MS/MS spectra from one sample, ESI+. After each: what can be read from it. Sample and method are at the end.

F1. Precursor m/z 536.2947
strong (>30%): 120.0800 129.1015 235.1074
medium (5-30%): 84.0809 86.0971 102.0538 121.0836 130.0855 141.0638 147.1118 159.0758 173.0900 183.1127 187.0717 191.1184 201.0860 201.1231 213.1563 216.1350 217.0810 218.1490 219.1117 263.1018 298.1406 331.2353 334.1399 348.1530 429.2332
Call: Low-mass fragments fit 147.1118 C6H15N2O2+, 120.0800 C8H10N+, 102.0538 C4H8NO2+, 86.0971 C5H12N+, 84.0809 C5H10N+. Elutes at 4.1 min.

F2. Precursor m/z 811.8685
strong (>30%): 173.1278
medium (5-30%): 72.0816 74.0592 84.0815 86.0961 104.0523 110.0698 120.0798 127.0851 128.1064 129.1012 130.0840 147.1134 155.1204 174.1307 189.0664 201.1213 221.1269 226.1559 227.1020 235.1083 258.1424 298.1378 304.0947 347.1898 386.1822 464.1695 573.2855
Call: Low-mass fragments fit 120.0798 C8H10N+, 86.0961 C5H12N+, 74.0592 C3H8NO+. Elutes at 4.0 min.

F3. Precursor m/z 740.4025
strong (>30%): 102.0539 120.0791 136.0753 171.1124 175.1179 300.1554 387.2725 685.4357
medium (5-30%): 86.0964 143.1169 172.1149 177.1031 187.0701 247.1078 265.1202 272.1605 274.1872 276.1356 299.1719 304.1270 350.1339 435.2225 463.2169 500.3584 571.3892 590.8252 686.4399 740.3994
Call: Low-mass fragments fit 102.0539 C4H8NO2+, 86.0964 C5H12N+. Elutes at 3.9 min.

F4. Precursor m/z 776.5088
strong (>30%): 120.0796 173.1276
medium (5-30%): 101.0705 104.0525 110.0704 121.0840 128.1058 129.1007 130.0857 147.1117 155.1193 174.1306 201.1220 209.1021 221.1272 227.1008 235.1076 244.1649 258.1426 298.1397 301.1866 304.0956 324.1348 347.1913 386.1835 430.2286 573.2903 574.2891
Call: Low-mass fragments fit 147.1117 C6H15N2O2+, 120.0796 C8H10N+, 110.0704 C5H8N3+, 101.0705 C4H9N2O+. Elutes at 3.8 min.

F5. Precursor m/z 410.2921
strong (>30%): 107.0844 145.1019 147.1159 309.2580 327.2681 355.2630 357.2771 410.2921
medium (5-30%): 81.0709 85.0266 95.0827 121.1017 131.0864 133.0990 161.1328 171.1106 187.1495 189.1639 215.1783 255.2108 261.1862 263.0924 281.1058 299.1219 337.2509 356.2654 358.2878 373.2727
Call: Tentative composition C23H40NO5+. This scan alone may not settle the call. Elutes at 5.5 min.

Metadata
Sample origin: Acinonyx jubatus
Instrument: maXis
Material: feces
Method: C18 positive ESI maXis
Health: healthy
Dataset: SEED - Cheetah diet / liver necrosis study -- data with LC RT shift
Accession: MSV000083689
